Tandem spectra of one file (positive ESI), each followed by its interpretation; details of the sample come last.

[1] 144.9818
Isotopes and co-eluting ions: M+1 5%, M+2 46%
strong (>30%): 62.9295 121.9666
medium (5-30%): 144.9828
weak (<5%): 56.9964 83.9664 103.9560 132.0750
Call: Reads as inorganic or metal-containing ion. tR 1126 s. Collision energy 53.

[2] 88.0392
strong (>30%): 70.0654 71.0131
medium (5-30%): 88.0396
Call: Neutral losses: NH3 to 71.0131. Ion formula C3H6NO2+; adduct and structure open. The spectrum may be mixed. tR 1116 s. Collision energy 53.

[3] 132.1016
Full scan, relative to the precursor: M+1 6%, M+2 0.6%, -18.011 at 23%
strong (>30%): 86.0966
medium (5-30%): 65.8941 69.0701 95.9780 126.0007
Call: Neutral losses: CH2O2 to 86.0966. C6H14NO2+; most likely C6H13NO2 as [M+H]+. No structure assigned. Class: Carboxylic acids and derivatives. tR 1119 s. Collision energy 53.
Candidates for C6H13NO2 [M+H]+, with the chance of each: 0.30 Isoleucine, CCC(C)C(N)C(=O)O | 0.13 Leucine, CC(C)CC(N)C(=O)O | 0.08 Norleucine, CCCCC(N)C(=O)O | 0.49 something else

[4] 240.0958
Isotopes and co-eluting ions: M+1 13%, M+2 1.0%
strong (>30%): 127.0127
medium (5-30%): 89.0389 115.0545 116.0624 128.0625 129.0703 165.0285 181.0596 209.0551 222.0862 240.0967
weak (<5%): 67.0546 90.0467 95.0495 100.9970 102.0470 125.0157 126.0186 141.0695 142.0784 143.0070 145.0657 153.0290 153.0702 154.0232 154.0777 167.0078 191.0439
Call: Ion formula C13H17ClNO+; adduct and structure open. The selected precursor is its M+2 isotope peak. tR 1125 s. Collision energy 53.

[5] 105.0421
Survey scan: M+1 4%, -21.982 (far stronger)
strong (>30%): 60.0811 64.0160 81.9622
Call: Tentative composition C4H6N2Na+. tR 1126 s. Collision energy 53.

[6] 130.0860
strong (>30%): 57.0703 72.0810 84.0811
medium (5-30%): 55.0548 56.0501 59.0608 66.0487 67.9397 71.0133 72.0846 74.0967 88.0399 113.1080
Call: Neutral losses: CH2O2 to 84.0811. C6H12NO2+; most likely C6H11NO2 as [M+H]+. No structure assigned. The spectrum may be mixed. tR 1123 s. Collision energy 53.

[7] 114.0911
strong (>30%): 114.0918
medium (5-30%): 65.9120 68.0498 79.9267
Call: Neutral losses: C2H6O to 68.0498. C6H12NO+; most likely C6H11NO as [M+H]+. No structure assigned. The spectrum may be mixed. tR 1123 s. Collision energy 53.

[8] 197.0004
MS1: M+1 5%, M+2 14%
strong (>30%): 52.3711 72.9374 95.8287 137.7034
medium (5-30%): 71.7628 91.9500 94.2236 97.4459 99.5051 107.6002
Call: Reads as inorganic or metal-containing ion. A better scan would help confirm this. tR 1126 s. Collision energy 53.

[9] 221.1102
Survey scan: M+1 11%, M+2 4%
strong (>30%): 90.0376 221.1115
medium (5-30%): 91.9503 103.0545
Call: Fragments: 103.0545 C8H7+, 90.0376 C3H8NS+. Likely Xylazine, Cc1cccc(C)c1NC1=NCCCS1 (C12H16N2S, [M+H]+). Class: Benzene and substituted derivatives. tR 1116 s. Collision energy 53.
Candidates for C12H16N2S [M+H]+, with the chance of each: 0.71 Xylazine, Cc1cccc(C)c1NC1=NCCCS1 | 0.05 N-(3-ethylphenyl)-4-methyl-4,5-dihydro-1,3-thiazol-2-amine, CCc1cccc(NC2=NC(C)CS2)c1 | 0.24 something else

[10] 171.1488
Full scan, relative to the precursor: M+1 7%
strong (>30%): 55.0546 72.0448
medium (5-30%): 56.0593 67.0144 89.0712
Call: C9H19N2O+; most likely C9H18N2O as [M+H]+. No structure assigned. Class: Organic carbonic acids and derivatives. tR 1123 s. Collision energy 53.
Candidates for C9H18N2O [M+H]+, with the chance of each: 0.24 3-Cyclohexyl-1,1-dimethylurea, CN(C)C(=O)NC1CCCCC1 | 0.05 1-Cyclohexyl-3-ethylurea, CCNC(=O)NC1CCCCC1 | 0.71 something else

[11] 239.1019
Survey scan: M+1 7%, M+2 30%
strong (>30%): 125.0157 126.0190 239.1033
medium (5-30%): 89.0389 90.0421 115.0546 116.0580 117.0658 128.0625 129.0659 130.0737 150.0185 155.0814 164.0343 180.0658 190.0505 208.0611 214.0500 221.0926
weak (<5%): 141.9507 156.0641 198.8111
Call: Neutral losses: H2O to 221.0926, CH5N to 208.0611. Ion formula C13H17ClNO+; adduct and structure open. The selected precursor is its M+1 isotope peak. tR 1122 s. Collision energy 53.

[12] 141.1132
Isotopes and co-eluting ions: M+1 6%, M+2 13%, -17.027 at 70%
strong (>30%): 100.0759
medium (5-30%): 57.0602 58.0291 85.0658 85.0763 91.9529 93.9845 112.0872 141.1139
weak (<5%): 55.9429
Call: Ion formula C6H13N4+; adduct and structure open. Much of the strong signal is not assigned to this ion. tR 1116 s. Collision energy 53.

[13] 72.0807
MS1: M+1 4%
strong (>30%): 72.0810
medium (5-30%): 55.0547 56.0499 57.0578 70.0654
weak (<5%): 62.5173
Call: Neutral losses: NH3 to 55.0547. Main product ions: 56.0499 C3H6N+, 55.0547 C4H7+. Ion formula C4H10N+; adduct and structure open. tR 1116 s. Collision energy 53.

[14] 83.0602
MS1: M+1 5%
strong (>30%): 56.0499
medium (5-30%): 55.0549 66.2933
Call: Neutral losses: HCN to 56.0499. C4H7N2+; most likely C4H6N2 as [M+H]+. No structure assigned. A better scan would help confirm this. tR 1116 s. Collision energy 53.
Candidates for C4H6N2 [M+H]+, with the chance of each: 0.37 Fomepizole, Cc1cn[nH]c1 | 0.10 1-Methylimidazole, Cn1ccnc1 | 0.08 4-methylimidazole, Cc1cnc[nH]1 | 0.45 something else

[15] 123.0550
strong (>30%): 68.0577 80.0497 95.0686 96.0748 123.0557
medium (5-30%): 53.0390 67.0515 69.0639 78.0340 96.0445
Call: Neutral losses: HCN to 96.0445, HNCO to 80.0497. Ion formula C6H7N2O+; adduct and structure open. The spectrum may be mixed. tR 1119 s. Collision energy 53.

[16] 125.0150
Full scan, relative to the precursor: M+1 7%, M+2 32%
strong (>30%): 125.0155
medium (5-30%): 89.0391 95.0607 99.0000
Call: Neutral losses: HCl to 89.0391. Fragment formulas: 99.0000 C5H4Cl+, 89.0391 C7H5+. Tentative composition C7H6Cl+. Possibly formed in the source. tR 1119 s. Collision energy 53.

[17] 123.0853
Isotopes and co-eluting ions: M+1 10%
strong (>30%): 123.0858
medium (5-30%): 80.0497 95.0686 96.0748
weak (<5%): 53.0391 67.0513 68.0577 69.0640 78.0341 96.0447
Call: Neutral losses: HCN to 96.0748. No formula scored well. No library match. tR 1119 s. Collision energy 53.

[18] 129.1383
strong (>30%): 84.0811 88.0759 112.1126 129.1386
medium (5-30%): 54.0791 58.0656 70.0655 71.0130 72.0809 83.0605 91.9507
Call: Neutral losses: NH3 to 112.1126, C2H7N to 84.0811. C7H17N2+; most likely C7H16N2 as [M+H]+. No structure assigned. The spectrum may be mixed. tR 1123 s. Collision energy 53.

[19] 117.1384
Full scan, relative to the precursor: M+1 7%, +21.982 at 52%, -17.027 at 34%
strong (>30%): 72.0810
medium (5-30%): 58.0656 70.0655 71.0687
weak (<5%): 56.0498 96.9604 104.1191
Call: Neutral losses: C2H7N to 72.0810. Peaks explained: 72.0810 C4H10N+, 58.0656 C3H8N+, 56.0498 C3H6N+. Tentatively Tetramethylethylenediamine, CN(C)CCN(C)C (C6H16N2, [M+H]+). Class: Organonitrogen compounds. tR 1116 s. Collision energy 53.
Candidates for C6H16N2 [M+H]+, with the chance of each: 0.63 Tetramethylethylenediamine, CN(C)CCN(C)C | 0.09 N,N'-Diethylethylenediamine, CCNCCNCC | 0.28 something else

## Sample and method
Organism: Rattus norvegicus
Mass spectrometer: Thermo Q Exactive Orbitrap
Material: serum
Health: control (group housed)
Treatment: vehicle (saline)
Time: 3 weeks treatment
Run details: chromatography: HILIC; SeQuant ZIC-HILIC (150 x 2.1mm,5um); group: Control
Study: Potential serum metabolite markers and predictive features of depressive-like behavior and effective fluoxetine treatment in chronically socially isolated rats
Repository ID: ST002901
